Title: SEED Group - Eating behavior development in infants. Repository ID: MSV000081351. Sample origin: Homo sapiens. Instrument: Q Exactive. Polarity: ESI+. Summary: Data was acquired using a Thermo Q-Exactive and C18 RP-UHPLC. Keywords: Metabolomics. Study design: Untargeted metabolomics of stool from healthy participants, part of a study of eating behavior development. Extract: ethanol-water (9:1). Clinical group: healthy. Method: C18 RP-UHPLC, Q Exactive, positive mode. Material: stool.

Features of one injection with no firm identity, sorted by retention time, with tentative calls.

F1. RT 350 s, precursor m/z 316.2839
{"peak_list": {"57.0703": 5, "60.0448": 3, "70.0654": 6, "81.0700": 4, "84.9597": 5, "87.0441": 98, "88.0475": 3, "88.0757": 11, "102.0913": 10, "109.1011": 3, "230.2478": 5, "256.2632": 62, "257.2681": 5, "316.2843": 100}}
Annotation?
Tentatively 2-[dodecyl(2-hydroxyethyl)amino]ethyl acetate, CCCCCCCCCCCCN(CCO)CCOC(C)=O or a related isomer (C18H37NO3, [M+H]+). Confidence 0.58.
Possible structures for C18H37NO3 [M+H]+ (probability): 2-[dodecyl(2-hydroxyethyl)amino]ethyl acetate, CCCCCCCCCCCCN(CCO)CCOC(C)=O (0.58); not listed (0.42)
Peaks: 316.2843 C18H38NO3+ (precursor); 256.2632 C16H34NO+; 230.2478 C14H32NO+; 102.0913 C5H12NO+; 88.0757 C4H10NO+; 87.0441 C4H7O2+; 70.0654 C4H8N+; 57.0703 C4H9+

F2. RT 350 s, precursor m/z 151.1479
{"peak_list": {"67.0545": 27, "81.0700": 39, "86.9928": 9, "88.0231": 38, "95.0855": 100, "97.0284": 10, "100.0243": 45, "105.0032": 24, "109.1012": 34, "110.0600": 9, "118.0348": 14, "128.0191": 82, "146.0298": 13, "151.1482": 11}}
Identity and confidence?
Composition C11H19+; not identified further. Much of the strong signal is not assigned to this ion.

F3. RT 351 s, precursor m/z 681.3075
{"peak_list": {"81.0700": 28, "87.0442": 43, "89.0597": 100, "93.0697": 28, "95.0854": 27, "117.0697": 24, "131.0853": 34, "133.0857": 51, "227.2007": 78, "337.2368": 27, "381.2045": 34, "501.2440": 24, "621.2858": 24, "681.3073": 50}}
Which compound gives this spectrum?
Neutral losses: C2H4O2 to 621.2858, C6H12O6 to 501.2440. Small ions: 131.0853 C10H11+, 117.0697 C9H9+, 95.0854 C7H11+, 93.0697 C7H9+, 89.0597 C4H9O2+, 87.0442 C4H7O2+, 81.0700 C6H9+. Formula candidates: C32H50NaO14+ (score 0.23, explains 100%).

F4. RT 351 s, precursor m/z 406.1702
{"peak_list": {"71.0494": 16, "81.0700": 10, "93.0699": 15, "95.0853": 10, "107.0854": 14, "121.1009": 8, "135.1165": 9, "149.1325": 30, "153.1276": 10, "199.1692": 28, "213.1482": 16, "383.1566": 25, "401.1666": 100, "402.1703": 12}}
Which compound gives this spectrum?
Small ions: 153.1276 C10H17O+, 149.1325 C11H17+, 135.1165 C10H15+, 121.1009 C9H13+, 107.0854 C8H11+, 95.0853 C7H11+, 93.0699 C7H9+, 81.0700 C6H9+, 71.0494 C4H7O+.

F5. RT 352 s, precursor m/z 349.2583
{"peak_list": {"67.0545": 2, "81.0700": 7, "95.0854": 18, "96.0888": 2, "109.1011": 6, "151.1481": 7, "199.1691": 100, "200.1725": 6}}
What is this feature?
Likely 2-[2-[2-(2-hydroxyethoxy)ethoxy]ethoxy]ethyl decanoate, CCCCCCCCCC(=O)OCCOCCOCCOCCO (C18H36O6, [M+H]+). Class: Fatty Acyls. Confidence 0.71.
Possible structures for C18H36O6 [M+H]+ (probability): 2-[2-[2-(2-hydroxyethoxy)ethoxy]ethoxy]ethyl decanoate, CCCCCCCCCC(=O)OCCOCCOCCOCCO (0.71); not listed (0.29)
Peaks: 199.1691 C12H23O2+ (piece *CCOC(=O)CCCCCCCCC); 151.1481 C11H19+; 109.1011 C8H13+; 95.0854 C7H11+; 81.0700 C6H9+

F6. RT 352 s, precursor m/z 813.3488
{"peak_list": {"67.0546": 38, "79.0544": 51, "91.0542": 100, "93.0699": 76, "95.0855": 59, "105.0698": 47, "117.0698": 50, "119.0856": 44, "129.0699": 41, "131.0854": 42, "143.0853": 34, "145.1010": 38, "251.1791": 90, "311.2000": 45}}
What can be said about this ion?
Small ions: 145.1010 C11H13+, 143.0853 C11H11+, 131.0854 C10H11+, 129.0699 C10H9+, 119.0856 C9H11+, 117.0698 C9H9+, 105.0698 C8H9+, 95.0855 C7H11+, 93.0699 C7H9+, 91.0542 C7H7+, 79.0544 C6H7+, 67.0546 C5H7+.

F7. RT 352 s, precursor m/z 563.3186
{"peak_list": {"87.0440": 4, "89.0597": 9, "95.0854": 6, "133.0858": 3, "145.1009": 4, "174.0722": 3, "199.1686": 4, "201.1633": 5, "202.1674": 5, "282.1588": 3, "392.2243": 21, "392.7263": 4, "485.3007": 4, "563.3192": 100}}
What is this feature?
Ion C26H52KO10+, likely [M+K]+ of C26H52O10; structure open. Another ion of the same compound would help confirm this. Confidence 0.73.
Peaks: 563.3192 C26H52KO10+ (precursor); 201.1633 C15H21+; 199.1686 C12H23O2+; 145.1009 C11H13+; 95.0854 C7H11+; 89.0597 C4H9O2+; 87.0440 C4H7O2+

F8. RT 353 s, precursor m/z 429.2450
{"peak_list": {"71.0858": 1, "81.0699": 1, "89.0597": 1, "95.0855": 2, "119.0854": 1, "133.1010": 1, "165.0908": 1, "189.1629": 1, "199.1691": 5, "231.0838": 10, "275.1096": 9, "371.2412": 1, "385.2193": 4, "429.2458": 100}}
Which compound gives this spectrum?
[M+Na]+ of C20H38O8; best candidate, uncertain: CCCCCCCCCC(=O)OCCOCCOCCOCCOCC(=O)O. Confidence 0.69.
Possible structures for C20H38O8 [M+Na]+ (probability): CCCCCCCCCC(=O)OCCOCCOCCOCCOCC(=O)O (0.69); not listed (0.31)
Peaks: 429.2458 C20H38NaO8+ (precursor); 385.2193 C18H34NaO7+; 371.2412 C18H36NaO6+; 275.1096 C10H20NaO7+; 231.0838 C8H16NaO6+; 199.1691 C12H23O2+; 189.1629 C14H21+; 165.0908 C10H13O2+; 119.0854 C9H11+; 95.0855 C7H11+; 89.0597 C4H9O2+; 81.0699 C6H9+; 71.0858 C5H11+

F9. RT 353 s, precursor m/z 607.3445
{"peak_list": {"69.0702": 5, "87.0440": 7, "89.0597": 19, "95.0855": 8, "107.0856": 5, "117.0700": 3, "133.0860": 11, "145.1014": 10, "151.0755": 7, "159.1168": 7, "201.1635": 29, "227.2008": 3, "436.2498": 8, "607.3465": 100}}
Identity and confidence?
Small ions: 159.1168 C12H15+, 151.0755 C9H11O2+, 145.1014 C11H13+, 117.0700 C9H9+, 107.0856 C8H11+, 95.0855 C7H11+, 89.0597 C4H9O2+, 87.0440 C4H7O2+, 69.0702 C5H9+. Formula candidates: C31H52NaO10+ (score 0.15, explains 94%).

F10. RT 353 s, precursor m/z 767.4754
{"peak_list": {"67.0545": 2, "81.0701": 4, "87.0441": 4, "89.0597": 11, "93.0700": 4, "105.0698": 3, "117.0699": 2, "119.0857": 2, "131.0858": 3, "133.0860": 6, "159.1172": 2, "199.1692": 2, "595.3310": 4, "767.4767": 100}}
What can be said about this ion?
Ion C36H72NaO15+, likely [M+Na]+ of C36H72O15; structure open. A better scan would help confirm this. Confidence 0.75.
Possible structures for C36H72O15 [M+Na]+ (probability): CCCCCCCCCC(=O)OCCOCCOCCOCCOCCOCCOCCOCCOCCOCCOCCOCCOCCO (0.38); not listed (0.62)
Peaks: 767.4767 C36H72NaO15+ (precursor); 595.3310 C26H52NaO13+; 199.1692 C12H23O2+; 159.1172 C12H15+; 131.0858 C10H11+; 119.0857 C9H11+; 117.0699 C9H9+; 105.0698 C8H9+; 93.0700 C7H9+; 89.0597 C4H9O2+; 87.0441 C4H7O2+; 81.0701 C6H9+; 67.0545 C5H7+

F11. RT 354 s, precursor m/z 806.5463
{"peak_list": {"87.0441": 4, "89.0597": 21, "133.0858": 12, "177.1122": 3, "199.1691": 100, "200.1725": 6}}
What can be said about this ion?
Likely CCCCCCCCCC(=O)OCCOCCOCCOCCOCCOCCOCCOCCOCCOCCOCCOCCOCCOCCO (C38H76O16, [M+NH4]+). Class: Fatty Acyls. Confidence 0.73.
Possible structures for C38H76O16 [M+NH4]+ (probability): CCCCCCCCCC(=O)OCCOCCOCCOCCOCCOCCOCCOCCOCCOCCOCCOCCOCCOCCO (0.73); not listed (0.27)
Peaks: 199.1691 C12H23O2+ (piece *CCOC(=O)CCCCCCCCC); 89.0597 C4H9O2+ (piece *CCOCCO)

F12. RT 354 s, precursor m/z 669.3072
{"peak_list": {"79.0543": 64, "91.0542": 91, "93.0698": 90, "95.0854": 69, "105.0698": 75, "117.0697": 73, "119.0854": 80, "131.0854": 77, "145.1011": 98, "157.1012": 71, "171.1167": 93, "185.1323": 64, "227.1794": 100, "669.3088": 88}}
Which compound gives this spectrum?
Formula candidates: C28H49N2O16+ (score 0.53, explains 100%); C40H45O9+ (score 0.08, explains 95%). If C28H49N2O16+: fragment formulas: 227.1794 C17H23+, 185.1323 C14H17+, 171.1167 C13H15+, 157.1012 C12H13+, 145.1011 C11H13+, 131.0854 C10H11+, 119.0854 C9H11+, 117.0697 C9H9+, 105.0698 C8H9+, 95.0854 C7H11+, 93.0698 C7H9+, 91.0542 C7H7+, 79.0543 C6H7+.

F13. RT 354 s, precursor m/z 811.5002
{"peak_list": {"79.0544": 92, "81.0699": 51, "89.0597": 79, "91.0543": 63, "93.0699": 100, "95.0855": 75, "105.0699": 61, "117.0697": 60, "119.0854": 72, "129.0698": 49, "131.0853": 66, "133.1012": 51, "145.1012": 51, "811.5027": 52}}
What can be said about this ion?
[M+Na]+ of C38H76O16; best candidate, uncertain: CCCCCCCCCC(=O)OCCOCCOCCOCCOCCOCCOCCOCCOCCOCCOCCOCCOCCOCCO. Class: Fatty Acyls. Another ion of the same compound would help confirm this. Confidence 0.66.
Peaks: 811.5027 C38H76NaO16+ (precursor); 145.1012 C11H13+; 131.0853 C10H11+; 129.0698 C10H9+; 119.0854 C9H11+; 117.0697 C9H9+; 105.0699 C8H9+; 95.0855 C7H11+; 93.0699 C7H9+; 91.0543 C7H7+; 89.0597 C4H9O2+; 81.0699 C6H9+; 79.0544 C6H7+

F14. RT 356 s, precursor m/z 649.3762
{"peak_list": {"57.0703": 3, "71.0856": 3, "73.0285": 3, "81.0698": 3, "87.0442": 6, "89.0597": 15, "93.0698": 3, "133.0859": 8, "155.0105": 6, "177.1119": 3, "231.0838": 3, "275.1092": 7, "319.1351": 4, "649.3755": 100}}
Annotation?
[M+Na]+ of C30H58O13; best candidate, uncertain: CCCCCCCCCC(=O)OCCOCCOCCOCCOCCOCCOCCOCCOCCOCC(=O)O. Confidence 0.65.
Possible structures for C30H58O13 [M+Na]+ (probability): CCCCCCCCCC(=O)OCCOCCOCCOCCOCCOCCOCCOCCOCCOCC(=O)O (0.65); not listed (0.35)
Peaks: 649.3755 C30H58NaO13+ (precursor); 319.1351 C12H24NaO8+; 275.1092 C10H20NaO7+; 231.0838 C8H16NaO6+; 177.1119 C8H17O4+; 93.0698 C7H9+; 89.0597 C4H9O2+; 87.0442 C4H7O2+; 81.0698 C6H9+; 73.0285 C3H5O2+; 71.0856 C5H11+; 57.0703 C4H9+

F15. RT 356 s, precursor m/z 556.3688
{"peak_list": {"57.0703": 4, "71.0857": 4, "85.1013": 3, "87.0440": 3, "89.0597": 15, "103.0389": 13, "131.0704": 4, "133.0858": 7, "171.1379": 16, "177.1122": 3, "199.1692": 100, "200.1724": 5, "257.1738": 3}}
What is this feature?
[M+NH4]+ of C26H50O11; best candidate, uncertain: CCCCCCCCCC(=O)OCCOCCOCCOCCOCCOCCOCCOCC(=O)O. Class: Carboxylic acids and derivatives. Confidence 0.63.
Possible structures for C26H50O11 [M+NH4]+ (probability): CCCCCCCCCC(=O)OCCOCCOCCOCCOCCOCCOCCOCC(=O)O (0.63); not listed (0.37)
Peaks: 199.1692 C12H23O2+; 171.1379 C10H19O2+; 103.0389 C4H7O3+; 89.0597 C4H9O2+

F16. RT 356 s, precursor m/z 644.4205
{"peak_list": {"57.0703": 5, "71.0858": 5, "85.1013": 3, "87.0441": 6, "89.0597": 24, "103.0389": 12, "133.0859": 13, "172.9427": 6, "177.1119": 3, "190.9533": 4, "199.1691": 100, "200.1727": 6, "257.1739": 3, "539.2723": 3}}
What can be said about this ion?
Likely CCCCCCCCCC(=O)OCCOCCOCCOCCOCCOCCOCCOCCOCCOCC(=O)O (C30H58O13, [M+NH4]+). Class: Carboxylic acids and derivatives. Confidence 0.77.
Possible structures for C30H58O13 [M+NH4]+ (probability): CCCCCCCCCC(=O)OCCOCCOCCOCCOCCOCCOCCOCCOCCOCC(=O)O (0.77); not listed (0.23)
Peaks: 199.1691 C12H23O2+ (piece *CCOC(=O)CCCCCCCCC); 103.0389 C4H7O3+ (piece *CCOCC(=O)O); 89.0597 C4H9O2+; 87.0441 C4H7O2+; 71.0858 C5H11+ (piece *CCCCC); 57.0703 C4H9+ (piece *CCCC)

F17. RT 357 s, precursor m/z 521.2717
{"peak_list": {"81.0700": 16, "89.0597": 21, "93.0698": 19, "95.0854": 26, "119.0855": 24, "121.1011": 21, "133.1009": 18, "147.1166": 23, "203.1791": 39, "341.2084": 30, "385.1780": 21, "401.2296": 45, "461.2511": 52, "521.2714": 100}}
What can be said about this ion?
Best ion formula, uncertain: C26H42NaO9+. Confidence 0.63.
Peaks: 521.2714 C26H42NaO9+ (precursor); 461.2511 C24H38NaO7+; 401.2296 C22H34NaO5+; 341.2084 C20H30NaO3+; 203.1791 C15H23+; 147.1166 C11H15+; 121.1011 C9H13+; 119.0855 C9H11+; 95.0854 C7H11+; 93.0698 C7H9+; 89.0597 C4H9O2+; 81.0700 C6H9+

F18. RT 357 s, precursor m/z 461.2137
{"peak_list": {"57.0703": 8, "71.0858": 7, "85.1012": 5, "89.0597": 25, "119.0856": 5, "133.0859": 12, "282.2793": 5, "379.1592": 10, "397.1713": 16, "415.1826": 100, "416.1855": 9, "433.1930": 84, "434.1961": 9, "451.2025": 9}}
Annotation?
Small ions: 119.0856 C9H11+, 89.0597 C4H9O2+, 71.0858 C5H11+, 57.0703 C4H9+.

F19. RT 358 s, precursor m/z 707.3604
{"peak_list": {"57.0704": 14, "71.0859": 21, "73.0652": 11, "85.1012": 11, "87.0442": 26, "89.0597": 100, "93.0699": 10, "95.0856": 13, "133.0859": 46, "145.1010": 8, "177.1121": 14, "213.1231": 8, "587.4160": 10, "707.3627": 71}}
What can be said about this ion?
Small ions: 145.1010 C11H13+, 95.0856 C7H11+, 93.0699 C7H9+, 89.0597 C4H9O2+, 87.0442 C4H7O2+, 85.1012 C6H13+, 73.0652 C4H9O+, 71.0859 C5H11+, 57.0704 C4H9+. Formula candidates: C32H55N2O15+ (score 0.12, explains 92%).

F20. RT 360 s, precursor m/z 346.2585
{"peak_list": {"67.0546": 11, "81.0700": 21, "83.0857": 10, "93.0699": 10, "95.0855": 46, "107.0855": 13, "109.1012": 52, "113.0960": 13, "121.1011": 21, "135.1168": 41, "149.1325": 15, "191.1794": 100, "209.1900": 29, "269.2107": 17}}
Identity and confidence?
Ion C18H36NO5+, likely [M+NH4]+ of C18H32O5; structure open. Confidence 0.96.
Peaks: 269.2107 C16H29O3+; 209.1900 C14H25O+; 149.1325 C11H17+; 135.1168 C10H15+; 121.1011 C9H13+; 113.0960 C7H13O+; 109.1012 C8H13+; 107.0855 C8H11+; 95.0855 C7H11+; 93.0699 C7H9+; 83.0857 C6H11+; 81.0700 C6H9+; 67.0546 C5H7+

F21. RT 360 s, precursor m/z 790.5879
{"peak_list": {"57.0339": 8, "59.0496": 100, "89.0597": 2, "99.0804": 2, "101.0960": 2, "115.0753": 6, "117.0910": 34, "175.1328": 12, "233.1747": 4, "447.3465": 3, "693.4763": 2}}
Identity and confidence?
Likely CC(O)COC(C)COC(C)COC(C)COC(C)COC(C)COC(C)COC(C)COC(C)COC(C)COC(C)COC(C)COC(C)CO (C39H80O14, [M+NH4]+). Class: Organooxygen compounds. Confidence 0.77.
Possible structures for C39H80O14 [M+NH4]+ (probability): CC(O)COC(C)COC(C)COC(C)COC(C)COC(C)COC(C)COC(C)COC(C)COC(C)COC(C)COC(C)COC(C)CO (0.77); not listed (0.23)
Peaks: 175.1328 C9H19O3+; 117.0910 C6H13O2+; 115.0753 C6H11O2+; 59.0496 C3H7O+; 57.0339 C3H5O+

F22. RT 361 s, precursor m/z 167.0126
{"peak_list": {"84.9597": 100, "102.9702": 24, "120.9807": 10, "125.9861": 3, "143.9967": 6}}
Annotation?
Likely inorganic or metal-containing ion. Confidence 0.80.

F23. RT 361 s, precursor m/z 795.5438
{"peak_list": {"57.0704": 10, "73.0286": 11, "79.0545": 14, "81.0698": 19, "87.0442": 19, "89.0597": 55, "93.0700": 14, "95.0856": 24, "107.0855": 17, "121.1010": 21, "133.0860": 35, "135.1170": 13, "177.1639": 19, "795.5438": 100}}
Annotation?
Likely CC(O)COC(C)COC(C)COC(C)COC(C)COC(C)COC(C)COC(C)COC(C)COC(C)COC(C)COC(C)COC(C)CO (C39H80O14, [M+Na]+). Class: Organooxygen compounds. Another ion of the same compound would help confirm this. Confidence 0.72.
Peaks: 795.5438 C39H80NaO14+ (precursor); 177.1639 C13H21+; 135.1170 C10H15+; 121.1010 C9H13+; 107.0855 C8H11+; 95.0856 C7H11+; 93.0700 C7H9+; 89.0597 C4H9O2+ (piece *COC(C)CO); 87.0442 C4H7O2+; 81.0698 C6H9+; 79.0545 C6H7+; 73.0286 C3H5O2+; 57.0704 C4H9+

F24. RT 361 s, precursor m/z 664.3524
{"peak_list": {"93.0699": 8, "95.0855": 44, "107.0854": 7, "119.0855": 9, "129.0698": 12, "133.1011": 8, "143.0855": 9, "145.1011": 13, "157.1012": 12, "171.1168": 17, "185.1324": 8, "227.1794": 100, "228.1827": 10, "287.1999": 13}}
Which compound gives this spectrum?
Formula candidates: C31H54NO14+ (score 0.60, explains 95%). The first would be C31H50O14 as [M+NH4]+. If C31H54NO14+: main product ions: 287.1999 C19H27O2+, 227.1794 C17H23+, 185.1324 C14H17+, 171.1168 C13H15+, 157.1012 C12H13+, 145.1011 C11H13+, 143.0855 C11H11+, 129.0698 C10H9+, 119.0855 C9H11+, 107.0854 C8H11+, 95.0855 C7H11+, 93.0699 C7H9+.

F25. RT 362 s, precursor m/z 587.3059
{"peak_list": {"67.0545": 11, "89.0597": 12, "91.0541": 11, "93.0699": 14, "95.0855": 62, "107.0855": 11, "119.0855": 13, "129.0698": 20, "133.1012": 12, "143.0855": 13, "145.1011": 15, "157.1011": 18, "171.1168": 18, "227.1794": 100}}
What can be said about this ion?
Best ion formula, uncertain: C29H47O12+. Confidence 0.59.
Peaks: 227.1794 C17H23+; 171.1168 C13H15+; 157.1011 C12H13+; 145.1011 C11H13+; 143.0855 C11H11+; 129.0698 C10H9+; 119.0855 C9H11+; 107.0855 C8H11+; 95.0855 C7H11+; 93.0699 C7H9+; 91.0541 C7H7+; 89.0597 C4H9O2+; 67.0545 C5H7+

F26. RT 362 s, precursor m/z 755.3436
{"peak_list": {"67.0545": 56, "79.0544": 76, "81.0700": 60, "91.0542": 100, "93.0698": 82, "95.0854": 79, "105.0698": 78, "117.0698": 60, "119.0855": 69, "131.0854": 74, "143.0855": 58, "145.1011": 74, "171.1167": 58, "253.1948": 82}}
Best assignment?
Best ion formula, uncertain: C35H56NaO16+. This spectrum alone may not be enough to confirm it. Confidence 0.60.
Peaks: 253.1948 C19H25+; 171.1167 C13H15+; 145.1011 C11H13+; 143.0855 C11H11+; 131.0854 C10H11+; 119.0855 C9H11+; 117.0698 C9H9+; 105.0698 C8H9+; 95.0854 C7H11+; 93.0698 C7H9+; 91.0542 C7H7+; 81.0700 C6H9+; 79.0544 C6H7+; 67.0545 C5H7+

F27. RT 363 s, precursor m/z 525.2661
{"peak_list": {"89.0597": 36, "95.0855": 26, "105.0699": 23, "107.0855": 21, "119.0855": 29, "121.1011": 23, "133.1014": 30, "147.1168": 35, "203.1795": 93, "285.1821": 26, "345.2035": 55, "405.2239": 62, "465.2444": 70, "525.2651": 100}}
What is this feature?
Neutral losses: C2H4O2 to 465.2444, C6H12O6 to 345.2035. Small ions: 147.1168 C11H15+, 121.1011 C9H13+, 119.0855 C9H11+, 107.0855 C8H11+, 105.0699 C8H9+, 95.0855 C7H11+, 89.0597 C4H9O2+.

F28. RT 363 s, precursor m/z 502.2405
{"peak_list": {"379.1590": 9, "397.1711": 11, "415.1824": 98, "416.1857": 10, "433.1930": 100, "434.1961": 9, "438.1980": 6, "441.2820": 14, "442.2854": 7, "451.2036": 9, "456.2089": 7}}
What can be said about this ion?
Formula candidates: C20H41NO11P+ (score 0.25, explains 68%).

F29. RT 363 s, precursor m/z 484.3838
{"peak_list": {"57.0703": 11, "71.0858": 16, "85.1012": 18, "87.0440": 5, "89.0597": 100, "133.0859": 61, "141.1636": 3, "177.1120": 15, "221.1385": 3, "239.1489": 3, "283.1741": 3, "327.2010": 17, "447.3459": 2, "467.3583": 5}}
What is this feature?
Tentatively CCCCCCCCCCOCCOCCOCCOCCOCCOCCOCCO or a related isomer (C24H50O8, [M+NH4]+). Class: Organooxygen compounds. Confidence 0.67.
Possible structures for C24H50O8 [M+NH4]+ (probability): CCCCCCCCCCOCCOCCOCCOCCOCCOCCOCCO (0.67); not listed (0.33)
Peaks: 467.3583 C24H51O8+; 327.2010 C14H31O8+; 177.1120 C8H17O4+; 89.0597 C4H9O2+; 87.0440 C4H7O2+; 85.1012 C6H13+; 71.0858 C5H11+; 57.0703 C4H9+
